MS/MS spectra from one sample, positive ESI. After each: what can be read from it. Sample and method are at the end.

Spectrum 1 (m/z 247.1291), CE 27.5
[69.071, 11 "C5H9+"; 86.097, 100 "C5H12N+"; 88.040, 56 "C3H6NO2+"; 110.024, 14 "C5H4NO2+"; 113.108, 13 "C6H13N2+"; 132.102, 54 "C6H14NO2+"; 141.102, 24 "C7H13N2O+"; 166.086, 17 "C9H12NO2+"; 183.113, 8 "C9H15N2O2+"; 187.108, 14 "C8H15N2O3+"; 201.124, 39 "C9H17N2O3+"; 212.092, 18 "C10H14NO4+"; 229.119, 8 "C10H17N2O4+"; 247.130, 9 "C10H19N2O5+ precursor"]
-> Tentatively aspartylleucine, CC(C)CC(NC(=O)C(N)CC(=O)O)C(=O)O or a related isomer (C10H18N2O5, [M+H]+). (p = 0.66).
Possible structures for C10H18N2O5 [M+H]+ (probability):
- aspartylleucine, CC(C)CC(NC(=O)C(N)CC(=O)O)C(=O)O, p=0.66
- Asp-Ile, CCC(C)C(NC(=O)C(N)CC(=O)O)C(=O)O, p=0.08
- something else, p=0.26

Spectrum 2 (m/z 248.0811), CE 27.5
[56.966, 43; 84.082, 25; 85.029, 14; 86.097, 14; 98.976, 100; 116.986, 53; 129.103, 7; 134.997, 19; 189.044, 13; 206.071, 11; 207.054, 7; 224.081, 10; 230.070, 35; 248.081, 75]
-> Likely calcium adduct ion: CaC8H18NO5+. (p = 0.68).

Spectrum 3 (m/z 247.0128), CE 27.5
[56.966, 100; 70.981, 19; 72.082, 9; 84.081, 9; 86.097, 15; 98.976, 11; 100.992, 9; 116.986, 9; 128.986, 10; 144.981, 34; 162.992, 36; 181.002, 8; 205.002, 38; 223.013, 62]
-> Likely calcium adduct ion: CaC7H11O7+. (p = 0.93).

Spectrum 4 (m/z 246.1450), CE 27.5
[69.071, 63 "C5H9+"; 70.030, 21 "C3H4NO+"; 84.081, 38 "C5H10N+"; 86.097, 92 "C5H12N+"; 87.056, 78 "C3H7N2O+"; 98.024, 22 "C4H4NO2+"; 110.024, 83 "C5H4NO2+"; 113.108, 50 "C6H13N2+"; 141.102, 98 "C7H13N2O+"; 166.086, 97 "C9H12NO2+"; 187.108, 75 "C8H15N2O3+"; 200.140, 30 "C9H18N3O2+"; 212.092, 100; 229.119, 40 "C10H17N2O4+"]
-> Likely formula C10H19N3O4 ([M+H]+, ion C10H20N3O4+). (p = 0.99).
Possible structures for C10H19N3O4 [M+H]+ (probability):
- Asparaginyl-Isoleucine, CCC(C)C(NC(=O)C(N)CC(N)=O)C(=O)O, p=0.18
- Asn-Leu, CC(C)CC(NC(=O)C(N)CC(N)=O)C(=O)O, p=0.04
- something else, p=0.78

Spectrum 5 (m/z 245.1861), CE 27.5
[86.097, 100 "C5H12N+"; 132.102, 3; 245.186, 4 "C12H25N2O3+ precursor"]
-> Tentatively Leucylleucine, CC(C)CC(N)C(=O)NC(CC(C)C)C(=O)O or a related isomer (C12H24N2O3, [M+H]+). (p = 0.53).
Possible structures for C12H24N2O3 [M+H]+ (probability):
- Leucylleucine, CC(C)CC(N)C(=O)NC(CC(C)C)C(=O)O, p=0.53
- H-Leu-Ile-OH, CCC(C)C(NC(=O)C(N)CC(C)C)C(=O)O, p=0.07
- H-Ile-Leu-OH, CCC(C)C(N)C(=O)NC(CC(C)C)C(=O)O, p=0.04
- something else, p=0.36

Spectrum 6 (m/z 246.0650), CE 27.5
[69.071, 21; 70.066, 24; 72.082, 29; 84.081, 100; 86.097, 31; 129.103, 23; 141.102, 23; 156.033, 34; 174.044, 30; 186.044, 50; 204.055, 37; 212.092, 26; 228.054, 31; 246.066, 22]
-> Likely calcium adduct ion: CaC8H16NO5+. (p = 0.52).

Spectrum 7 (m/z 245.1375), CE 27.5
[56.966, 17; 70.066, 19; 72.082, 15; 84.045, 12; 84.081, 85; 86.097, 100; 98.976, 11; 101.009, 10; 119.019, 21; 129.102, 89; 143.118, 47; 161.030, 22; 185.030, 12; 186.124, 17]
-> Small ions: 143.118 C7H15N2O+, 129.102 C6H13N2O+. No confident formula. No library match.

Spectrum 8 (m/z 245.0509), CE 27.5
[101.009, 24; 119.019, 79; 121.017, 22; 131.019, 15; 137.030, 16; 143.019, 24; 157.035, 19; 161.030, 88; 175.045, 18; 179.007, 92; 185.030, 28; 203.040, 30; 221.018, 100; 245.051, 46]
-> Mass differences fit C2H2O to 203.040, C2H4O2 to 185.030. No confident formula. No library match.

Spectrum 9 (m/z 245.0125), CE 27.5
[73.011, 69 "C3H5S+"; 104.983, 22 "C3H5S2+"; 111.027, 95 "C6H7S+"; 112.034, 20; 140.029, 31 "C7H8OS+•"; 142.999, 29 "C6H7S2+"; 144.006, 40; 154.999, 51 "C7H7S2+"; 170.994, 57 "C7H7OS2+"; 173.009, 100 "C7H9OS2+"; 198.971, 87 "C8H7S3+"; 204.981, 100 "C7H9OS3+"; 212.986, 73 "C9H9S3+"; 245.012, 46 "C10H13OS3+ precursor"]
-> Likely formula C10H12OS3 ([M+H]+, ion C10H13OS3+). (p = 0.76).
Possible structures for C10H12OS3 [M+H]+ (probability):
- COC12C=CC3(C4SC4C)SC3C1S2, p=0.15
- 1,4-dithian-2-yl-(3-methylthiophen-2-yl)methanone, Cc1ccsc1C(=O)C1CSCCS1, p=0.05
- 1,4-dithian-2-yl-(5-methylthiophen-3-yl)methanone, Cc1cc(C(=O)C2CSCCS2)cs1, p=0.03
- 1,4-dithian-2-yl-(2-methylthiophen-3-yl)methanone, Cc1sccc1C(=O)C1CSCCS1, p=0.03
- something else, p=0.74

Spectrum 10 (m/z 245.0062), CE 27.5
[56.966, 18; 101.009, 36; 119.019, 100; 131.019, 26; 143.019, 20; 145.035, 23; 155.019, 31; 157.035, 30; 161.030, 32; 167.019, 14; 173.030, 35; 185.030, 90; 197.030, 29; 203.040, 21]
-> No confident formula. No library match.

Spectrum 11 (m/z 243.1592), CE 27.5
[69.071, 62 "C5H9+"; 71.050, 31 "C4H7O+"; 81.071, 28 "C6H9+"; 95.086, 29 "C7H11+"; 97.065, 100 "C6H9O+"; 107.086, 42 "C8H11+"; 109.102, 44 "C8H13+"; 111.081, 25 "C7H11O+"; 121.101, 45 "C9H13+"; 123.081, 37 "C8H11O+"; 147.117, 30 "C11H15+"; 149.096, 29 "C10H13O+"; 169.122, 92 "C10H17O2+"; 243.159, 86 "C13H23O4+ precursor"]
-> Likely formula C13H22O4 ([M+H]+, ion C13H23O4+). (p = 0.81).

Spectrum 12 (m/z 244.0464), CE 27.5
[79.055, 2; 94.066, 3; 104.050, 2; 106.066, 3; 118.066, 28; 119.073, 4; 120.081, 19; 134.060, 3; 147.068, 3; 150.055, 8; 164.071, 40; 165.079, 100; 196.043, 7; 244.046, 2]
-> Ranked ion formulas (unconfirmed): C10H14NO2S2+, score 0.83. The first would be C10H13NO2S2 as [M+H]+. If C10H14NO2S2+: fragment formulas: 196.043 C9H10NO2S+, 164.071 C9H10NO2+, 150.055 C8H8NO2+, 120.081 C8H10N+, 118.066 C8H8N+. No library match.

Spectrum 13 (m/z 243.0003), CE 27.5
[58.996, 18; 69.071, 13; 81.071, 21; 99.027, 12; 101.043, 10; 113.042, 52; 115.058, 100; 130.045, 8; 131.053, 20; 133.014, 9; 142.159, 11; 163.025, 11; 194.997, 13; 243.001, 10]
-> Mass differences fit CH4S to 194.997. No confident formula. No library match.

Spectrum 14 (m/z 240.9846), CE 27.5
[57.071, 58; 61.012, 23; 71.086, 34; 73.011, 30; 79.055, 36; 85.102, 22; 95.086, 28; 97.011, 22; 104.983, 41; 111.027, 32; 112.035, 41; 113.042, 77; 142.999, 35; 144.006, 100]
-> No confident formula. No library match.

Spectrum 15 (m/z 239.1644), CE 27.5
[81.071, 4 "C6H9+"; 89.060, 4; 91.055, 3; 95.086, 3; 99.045, 100 "C5H7O2+"; 107.086, 2; 119.086, 3; 121.065, 4; 121.101, 4; 147.081, 12; 149.097, 4 "C10H13O+"; 189.128, 17 "C13H17O+"; 221.154, 4; 239.165, 12 "C14H23O3+ precursor"]
-> Likely formula C14H22O3 ([M+H]+, ion C14H23O3+). (p = 0.81).

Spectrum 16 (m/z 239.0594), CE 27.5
[58.996, 17 "C2H3S+"; 61.012, 21 "C2H5S+"; 69.071, 3; 70.996, 4 "C3H3S+"; 73.011, 14 "C3H5S+"; 79.055, 4 "C6H7+"; 103.058, 14 "C5H11S+"; 104.983, 100 "C3H5S2+"; 113.042, 7 "C6H9S+"; 116.983, 2; 119.970, 4; 120.978, 2; 147.030, 4; 239.060, 22 "C9H19OS3+ precursor"]
-> Likely formula C9H18OS3 ([M+H]+, ion C9H19OS3+). (p = 0.71).
Possible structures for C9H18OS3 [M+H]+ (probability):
- 1-Propenyl 1-(propylsulfinyl)propyl disulfide, CC=CSSC(CC)[S+]([O-])CCC, p=0.48
- 1-(propyldisulfanyl)-3-propylsulfinylprop-1-ene, CCCSSC=CCS(=O)CCC, p=0.03
- something else, p=0.49

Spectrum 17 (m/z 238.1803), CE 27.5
[55.055, 3 "C4H7+"; 57.034, 5 "C3H5O+"; 67.055, 7 "C5H7+"; 69.071, 3 "C5H9+"; 79.055, 4 "C6H7+"; 81.071, 9 "C6H9+"; 91.055, 3 "C7H7+"; 93.070, 5 "C7H9+"; 98.061, 7 "C5H8NO+"; 105.070, 2 "C8H9+"; 131.086, 2; 148.112, 3 "C10H14N+"; 210.186, 4 "C13H24NO+"; 238.180, 100 "C14H24NO2+ precursor"]
-> Best ion formula, uncertain: C14H24NO2+. (p = 0.77).

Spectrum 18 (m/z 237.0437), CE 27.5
[55.055, 25 "C4H7+"; 58.996, 16 "C2H3S+"; 61.012, 47 "C2H5S+"; 73.011, 64 "C3H5S+"; 83.086, 28 "C6H11+"; 99.027, 21 "C5H7S+"; 104.983, 100 "C3H5S2+"; 113.042, 59 "C6H9S+"; 114.050, 21; 115.058, 15 "C6H11S+"; 116.983, 14 "C4H5S2+"; 118.999, 33 "C4H7S2+"; 145.014, 15 "C6H9S2+"; 147.030, 18 "C6H11S2+"]
-> Likely formula C9H16OS3 ([M+H]+, ion C9H17OS3+). (p = 0.85).
Possible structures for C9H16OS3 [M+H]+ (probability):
- 2-Propenyl 1-(2-propenylsulfinyl)propyl disulfide, C=CCSSC(CC)[S+]([O-])CC=C, p=0.22
- something else, p=0.78

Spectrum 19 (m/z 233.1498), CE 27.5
[56.050, 17 "C3H6N+"; 57.034, 3; 58.066, 4; 74.061, 100 "C3H8NO+"; 84.045, 4; 86.097, 24 "C5H12N+"; 101.071, 2; 132.102, 19 "C6H14NO2+"; 187.144, 10 "C9H19N2O2+"; 215.139, 4 "C10H19N2O3+"; 233.150, 9 "C10H21N2O4+ precursor"]
-> Likely formula C10H20N2O4 ([M+H]+, ion C10H21N2O4+). (p = 0.99).
Possible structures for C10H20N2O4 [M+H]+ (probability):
- Threonylleucine, CC(C)CC(NC(=O)C(N)C(C)O)C(=O)O, p=0.30
- Thr-Ile, CCC(C)C(NC(=O)C(N)C(C)O)C(=O)O, p=0.10
- something else, p=0.60

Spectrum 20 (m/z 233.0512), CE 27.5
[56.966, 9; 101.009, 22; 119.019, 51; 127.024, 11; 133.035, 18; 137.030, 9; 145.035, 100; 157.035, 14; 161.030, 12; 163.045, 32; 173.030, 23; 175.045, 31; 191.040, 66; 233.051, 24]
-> Mass differences fit C2H2O to 191.040, C2H4O2 to 173.030, C5H8O4 to 101.009. No confident formula. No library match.

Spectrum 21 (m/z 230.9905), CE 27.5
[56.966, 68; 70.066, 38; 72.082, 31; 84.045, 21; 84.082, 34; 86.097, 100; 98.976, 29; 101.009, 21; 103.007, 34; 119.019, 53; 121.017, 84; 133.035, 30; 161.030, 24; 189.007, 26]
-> No confident formula. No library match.

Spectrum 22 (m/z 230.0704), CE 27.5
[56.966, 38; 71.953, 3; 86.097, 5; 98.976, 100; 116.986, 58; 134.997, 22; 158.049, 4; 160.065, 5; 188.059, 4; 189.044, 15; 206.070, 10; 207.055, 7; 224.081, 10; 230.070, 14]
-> Likely calcium adduct ion: CaC8H16NO4+. (p = 0.90).

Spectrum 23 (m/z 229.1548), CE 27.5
[58.066, 6 "C3H8N+"; 59.074, 1; 60.082, 8 "C3H10N+"; 70.066, 39 "C4H8N+"; 72.081, 3 "C4H10N+"; 84.045, 1; 96.081, 1; 114.055, 4 "C5H8NO2+"; 114.092, 2 "C6H12NO+"; 116.071, 1; 124.076, 3 "C7H10NO+"; 142.086, 32 "C7H12NO2+"; 170.082, 2 "C8H12NO3+"; 229.155, 100 "C11H21N2O3+ precursor"]
-> [M]+ of C11H21N2O3; best candidate, uncertain: Tmap, CC(C(=O)N1CCCC1C(=O)[O-])[N+](C)(C)C. Likely class: Carboxylic acids and derivatives. (p = 0.69).
Possible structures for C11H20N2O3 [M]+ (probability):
- Tmap, CC(C(=O)N1CCCC1C(=O)[O-])[N+](C)(C)C, p=0.69
- something else, p=0.31

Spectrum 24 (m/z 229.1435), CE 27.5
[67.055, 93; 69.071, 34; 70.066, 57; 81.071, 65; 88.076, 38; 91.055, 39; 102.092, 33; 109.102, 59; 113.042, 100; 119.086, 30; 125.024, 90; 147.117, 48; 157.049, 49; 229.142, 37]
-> Small ions: 109.102 C8H13+. No confident formula. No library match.

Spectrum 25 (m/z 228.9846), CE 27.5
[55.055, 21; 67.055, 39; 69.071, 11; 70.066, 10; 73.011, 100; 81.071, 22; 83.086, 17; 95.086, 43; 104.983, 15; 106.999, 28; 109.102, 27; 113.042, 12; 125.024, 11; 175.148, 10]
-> No confident formula. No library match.

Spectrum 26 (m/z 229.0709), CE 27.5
[67.019, 5 "C4H3O+"; 69.034, 10 "C4H5O+"; 70.066, 9; 73.011, 8; 73.029, 6 "C3H5O2+"; 75.007, 4; 87.045, 4; 97.029, 20 "C5H5O2+"; 124.016, 4; 125.024, 100 "C6H5O3+"; 143.034, 7 "C6H7O4+"; 157.050, 49 "C7H9O4+"; 169.050, 4; 197.045, 11 "C9H9O5+"]
-> Likely formula C10H12O6 ([M+H]+, ion C10H13O6+). (p = 0.82).

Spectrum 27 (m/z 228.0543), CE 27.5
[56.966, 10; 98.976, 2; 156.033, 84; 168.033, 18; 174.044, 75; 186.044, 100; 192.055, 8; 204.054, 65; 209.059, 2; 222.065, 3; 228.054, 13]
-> Likely calcium adduct ion: CaC8H14NO4+. (p = 0.89).

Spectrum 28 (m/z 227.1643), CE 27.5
[71.050, 31 "C4H7O+"; 73.011, 52; 75.027, 29; 93.071, 28 "C7H9+"; 95.050, 100 "C6H7O+"; 97.065, 22 "C6H9O+"; 99.045, 31 "C5H7O2+"; 99.081, 32 "C6H11O+"; 104.983, 22; 107.086, 28 "C8H11+"; 121.102, 26 "C9H13+"; 133.101, 31 "C10H13+"; 153.091, 25 "C9H13O2+"; 227.164, 59 "C13H23O3+ precursor"]
-> Likely formula C13H22O3 ([M+H]+, ion C13H23O3+). (p = 0.90).

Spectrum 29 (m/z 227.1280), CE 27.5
[55.055, 43 "C4H7+"; 67.055, 33 "C5H7+"; 69.071, 30 "C5H9+"; 79.055, 38 "C6H7+"; 81.071, 36 "C6H9+"; 93.070, 61 "C7H9+"; 95.086, 56 "C7H11+"; 100.113, 69; 107.086, 45 "C8H11+"; 113.042, 100; 135.117, 56 "C10H15+"; 163.112, 68 "C11H15O+"; 167.071, 56 "C9H11O3+"; 227.128, 88 "C12H19O4+ precursor"]
-> Likely formula C12H18O4 ([M+H]+, ion C12H19O4+). (p = 0.84).

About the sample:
Organism listed for the study: Allium macrostemon
Instrument: Q Exactive
Data set: Reference metabolome of Allium macrostemon, several tissues, redundant spectra removed
